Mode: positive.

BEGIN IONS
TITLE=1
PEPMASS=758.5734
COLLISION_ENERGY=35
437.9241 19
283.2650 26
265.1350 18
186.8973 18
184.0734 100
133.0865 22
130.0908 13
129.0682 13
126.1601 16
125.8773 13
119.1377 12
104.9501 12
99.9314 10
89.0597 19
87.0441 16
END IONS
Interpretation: Probably PC 34:2, C42H80NO8P, as [M+H]+. A better scan would help confirm this. (p = 0.86) The spectrum may be mixed. Elutes at 4.1 min.
Peaks: 87.0441 C4H7O2+; 184.0734 C5H15NO4P+

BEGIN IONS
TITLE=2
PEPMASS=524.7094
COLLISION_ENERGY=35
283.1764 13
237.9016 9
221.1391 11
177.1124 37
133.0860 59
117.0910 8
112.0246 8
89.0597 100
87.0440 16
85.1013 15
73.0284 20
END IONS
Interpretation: Fragments with one fitting formula: 117.0910 C6H13O2+, 89.0597 C4H9O2+, 87.0440 C4H7O2+, 85.1013 C6H13+, 73.0284 C3H5O2+. Often a marker: 89.0597 (polyethylene glycol unit); isomers are possible. Formula: undetermined. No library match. The spectrum may be mixed. Elutes at 4.1 min.

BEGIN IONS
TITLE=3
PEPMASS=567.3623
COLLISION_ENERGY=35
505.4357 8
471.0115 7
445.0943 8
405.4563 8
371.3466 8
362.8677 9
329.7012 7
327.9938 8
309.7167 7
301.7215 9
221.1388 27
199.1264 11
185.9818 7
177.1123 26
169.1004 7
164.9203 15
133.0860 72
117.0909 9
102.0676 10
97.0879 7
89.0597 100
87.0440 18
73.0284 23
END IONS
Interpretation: Fragments with one fitting formula: 117.0909 C6H13O2+, 89.0597 C4H9O2+, 87.0440 C4H7O2+, 73.0284 C3H5O2+. Often a marker: 89.0597 (polyethylene glycol unit); isomers are possible. Ranked ion formulas (unconfirmed): C28H52N2NaO8+ (55% of fragment height). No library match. The spectrum may be mixed. Elutes at 4.1 min.

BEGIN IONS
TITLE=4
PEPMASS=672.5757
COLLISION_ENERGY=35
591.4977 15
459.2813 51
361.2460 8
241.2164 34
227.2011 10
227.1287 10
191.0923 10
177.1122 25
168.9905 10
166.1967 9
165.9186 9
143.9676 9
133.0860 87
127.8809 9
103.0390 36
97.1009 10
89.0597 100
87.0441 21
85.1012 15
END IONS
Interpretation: Fragments with one fitting formula: 103.0390 C4H7O3+, 97.1009 C7H13+, 89.0597 C4H9O2+, 87.0441 C4H7O2+, 85.1012 C6H13+. Often a marker: 89.0597 (polyethylene glycol unit); isomers are possible. Formula: undetermined. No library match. The spectrum may be mixed. Elutes at 4.1 min.

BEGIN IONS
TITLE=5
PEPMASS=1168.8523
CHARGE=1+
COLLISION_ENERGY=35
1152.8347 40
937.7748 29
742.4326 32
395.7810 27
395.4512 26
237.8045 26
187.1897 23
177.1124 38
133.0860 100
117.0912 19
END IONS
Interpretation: Tentative composition C58H122NO21+. Elutes at 4.1 min.

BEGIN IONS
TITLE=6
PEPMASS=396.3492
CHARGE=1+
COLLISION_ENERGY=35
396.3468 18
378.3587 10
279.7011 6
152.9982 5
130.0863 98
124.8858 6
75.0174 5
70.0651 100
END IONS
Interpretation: Tentative composition C24H46NO3+. A better scan would help confirm this. (p = 0.70). Elutes at 4.1 min.
Peaks: 70.0651 C4H8N+; 130.0863 C6H12NO2+; 396.3468 C24H46NO3+ precursor
Candidates for C24H45NO3 [M+H]+, with the chance of each: CCCCCCCCCCCCCCOC(=O)C1CCCN1C(=O)CCCC (10%); none of these (90%)

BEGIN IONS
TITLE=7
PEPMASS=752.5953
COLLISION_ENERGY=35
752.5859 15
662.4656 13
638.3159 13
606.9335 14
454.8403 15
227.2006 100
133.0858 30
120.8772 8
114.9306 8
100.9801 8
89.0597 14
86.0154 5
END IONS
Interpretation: Fragments with one fitting formula: 89.0597 C4H9O2+. Formula: undetermined. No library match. Elutes at 4.1 min.

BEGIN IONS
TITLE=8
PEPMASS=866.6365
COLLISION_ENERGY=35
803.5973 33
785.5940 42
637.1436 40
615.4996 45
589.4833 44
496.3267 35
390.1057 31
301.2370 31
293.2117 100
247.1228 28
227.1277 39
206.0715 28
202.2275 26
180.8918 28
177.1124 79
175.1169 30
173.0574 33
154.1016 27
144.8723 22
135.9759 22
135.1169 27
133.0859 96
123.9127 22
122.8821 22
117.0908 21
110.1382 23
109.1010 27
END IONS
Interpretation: Fragments with one fitting formula: 135.1169 C10H15+, 117.0908 C6H13O2+, 109.1010 C8H13+. Formula: undetermined. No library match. Elutes at 4.1 min.

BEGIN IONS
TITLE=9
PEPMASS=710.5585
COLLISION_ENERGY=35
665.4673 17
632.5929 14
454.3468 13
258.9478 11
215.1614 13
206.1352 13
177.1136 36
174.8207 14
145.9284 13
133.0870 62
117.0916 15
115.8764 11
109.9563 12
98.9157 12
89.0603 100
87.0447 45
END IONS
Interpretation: Tentative composition C41H76NO8+. A better scan would help confirm this. The spectrum may be mixed. Elutes at 4.2 min.

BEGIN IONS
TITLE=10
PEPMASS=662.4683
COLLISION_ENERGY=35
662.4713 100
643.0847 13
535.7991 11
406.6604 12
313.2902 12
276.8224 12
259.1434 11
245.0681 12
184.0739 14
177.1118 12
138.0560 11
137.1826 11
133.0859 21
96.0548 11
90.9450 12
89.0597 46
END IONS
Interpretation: Fragments with one fitting formula: 89.0597 C4H9O2+. Often a marker: 89.0597 (polyethylene glycol unit); isomers are possible. Formula: undetermined. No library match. Elutes at 4.2 min.

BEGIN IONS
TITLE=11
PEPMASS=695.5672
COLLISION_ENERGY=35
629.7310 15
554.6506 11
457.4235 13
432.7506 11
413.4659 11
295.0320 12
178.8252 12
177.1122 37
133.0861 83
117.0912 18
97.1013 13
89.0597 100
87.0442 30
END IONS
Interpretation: Fragments with one fitting formula: 117.0912 C6H13O2+, 97.1013 C7H13+, 89.0597 C4H9O2+, 87.0442 C4H7O2+. Often a marker: 89.0597 (polyethylene glycol unit); isomers are possible. Ranked ion formulas (unconfirmed): C38H79O10+ (67% of fragment height). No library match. The spectrum may be mixed. Elutes at 4.2 min.

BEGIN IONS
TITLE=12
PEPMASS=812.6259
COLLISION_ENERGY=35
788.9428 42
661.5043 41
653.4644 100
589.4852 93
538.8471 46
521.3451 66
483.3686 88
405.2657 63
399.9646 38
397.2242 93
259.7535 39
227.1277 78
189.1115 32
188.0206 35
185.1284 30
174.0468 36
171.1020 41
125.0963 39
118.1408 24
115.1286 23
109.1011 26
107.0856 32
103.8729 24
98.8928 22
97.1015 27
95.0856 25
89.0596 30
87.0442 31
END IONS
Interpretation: Tentative composition C46H86NO10+. A better scan would help confirm this. (p = 0.72). Elutes at 4.2 min.
Peaks: 87.0442 C4H7O2+; 95.0856 C7H11+; 97.1015 C7H13+; 107.0856 C8H11+; 109.1011 C8H13+; 125.0963 C8H13O+; 171.1020 C9H15O3+; 189.1115 C9H17O4+; 227.1277 C12H19O4+; 397.2242 C24H31NO4+•; 405.2657 C27H35NO2+•; 483.3686 C28H51O6+; 589.4852 C37H65O5+; 653.4644 C37H65O9+ (loss of C9H21NO)

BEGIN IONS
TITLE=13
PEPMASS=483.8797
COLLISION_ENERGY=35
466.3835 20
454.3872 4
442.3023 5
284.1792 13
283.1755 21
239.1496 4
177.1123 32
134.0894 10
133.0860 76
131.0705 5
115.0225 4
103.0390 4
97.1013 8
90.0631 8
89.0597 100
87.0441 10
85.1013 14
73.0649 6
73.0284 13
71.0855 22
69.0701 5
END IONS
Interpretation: Fragments with one fitting formula: 131.0705 C6H11O3+, 97.1013 C7H13+, 89.0597 C4H9O2+, 87.0441 C4H7O2+, 85.1013 C6H13+, 73.0649 C4H9O+, 73.0284 C3H5O2+, 71.0855 C5H11+. Often a marker: 89.0597 (polyethylene glycol unit); isomers are possible. Formula: undetermined. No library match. The spectrum may be mixed. Elutes at 4.2 min.

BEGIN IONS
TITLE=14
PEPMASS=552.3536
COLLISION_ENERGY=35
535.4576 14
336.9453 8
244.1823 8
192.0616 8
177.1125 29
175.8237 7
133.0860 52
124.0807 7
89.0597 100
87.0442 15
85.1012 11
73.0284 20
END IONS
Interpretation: Ranked ion formulas (unconfirmed): C30H50NO8+ (72% of fragment height). Assuming C30H50NO8+: main product ions: 87.0442 C4H7O2+, 85.1012 C6H13+, 73.0284 C3H5O2+. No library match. The spectrum may be mixed. Elutes at 4.2 min.

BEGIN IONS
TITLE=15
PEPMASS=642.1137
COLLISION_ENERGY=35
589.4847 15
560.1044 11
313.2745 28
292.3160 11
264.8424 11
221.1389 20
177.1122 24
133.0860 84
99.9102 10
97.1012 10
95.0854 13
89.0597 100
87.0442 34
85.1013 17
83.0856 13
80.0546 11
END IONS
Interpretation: Fragments with one fitting formula: 97.1012 C7H13+, 95.0854 C7H11+, 89.0597 C4H9O2+, 87.0442 C4H7O2+, 85.1013 C6H13+, 83.0856 C6H11+. Often a marker: 89.0597 (polyethylene glycol unit); isomers are possible. Formula: undetermined. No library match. The spectrum may be mixed. Elutes at 4.2 min.

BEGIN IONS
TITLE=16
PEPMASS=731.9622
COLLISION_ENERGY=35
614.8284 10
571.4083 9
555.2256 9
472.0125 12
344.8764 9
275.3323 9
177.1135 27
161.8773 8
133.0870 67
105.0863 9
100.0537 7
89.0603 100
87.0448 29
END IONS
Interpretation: Fragments with one fitting formula: 89.0603 C4H9O2+, 87.0448 C4H7O2+. Often a marker: 89.0603 (polyethylene glycol unit); isomers are possible. Formula: undetermined. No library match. The spectrum may be mixed. Elutes at 4.2 min.

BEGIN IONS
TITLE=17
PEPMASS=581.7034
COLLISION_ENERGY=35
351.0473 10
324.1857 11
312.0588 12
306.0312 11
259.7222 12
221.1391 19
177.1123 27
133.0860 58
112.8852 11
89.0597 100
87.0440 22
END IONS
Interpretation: Fragments with one fitting formula: 89.0597 C4H9O2+, 87.0440 C4H7O2+. Often a marker: 89.0597 (polyethylene glycol unit); isomers are possible. Formula: undetermined. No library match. The spectrum may be mixed. Elutes at 4.2 min.

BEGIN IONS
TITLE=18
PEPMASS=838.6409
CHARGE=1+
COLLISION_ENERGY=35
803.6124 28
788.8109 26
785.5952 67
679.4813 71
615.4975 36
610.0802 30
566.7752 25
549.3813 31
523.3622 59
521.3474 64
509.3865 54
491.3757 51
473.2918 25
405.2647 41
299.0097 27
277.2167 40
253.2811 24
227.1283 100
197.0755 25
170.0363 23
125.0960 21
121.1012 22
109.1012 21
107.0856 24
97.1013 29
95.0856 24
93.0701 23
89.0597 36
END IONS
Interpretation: Fragments with one fitting formula: 125.0960 C8H13O+, 121.1012 C9H13+, 109.1012 C8H13+, 107.0856 C8H11+, 97.1013 C7H13+, 95.0856 C7H11+, 93.0701 C7H9+, 89.0597 C4H9O2+. Often a marker: 89.0597 (polyethylene glycol unit); isomers are possible. Formula: undetermined. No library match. Elutes at 4.2 min.

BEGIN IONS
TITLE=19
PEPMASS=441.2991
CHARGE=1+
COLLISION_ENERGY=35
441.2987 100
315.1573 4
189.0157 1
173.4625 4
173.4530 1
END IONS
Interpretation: [M+Na]+ of C26H42O4; a weak lead is Diisononyl phthalate, CC(C)CCCCCCOC(=O)c1ccccc1C(=O)OCCCCCCC(C)C or something close to it. Elutes at 4.2 min.

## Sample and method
Source: Homo sapiens
Acquired on: Obitrap ID-X Tribrid
Study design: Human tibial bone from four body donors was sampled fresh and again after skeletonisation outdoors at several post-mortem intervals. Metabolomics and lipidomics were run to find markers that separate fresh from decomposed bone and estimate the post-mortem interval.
Clinical group: deceased body donor
Time: 2-10 days (fresh, pre-placement)
Material: tibial bone
Method: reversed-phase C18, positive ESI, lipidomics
Decomposition stage: Fresh
Study: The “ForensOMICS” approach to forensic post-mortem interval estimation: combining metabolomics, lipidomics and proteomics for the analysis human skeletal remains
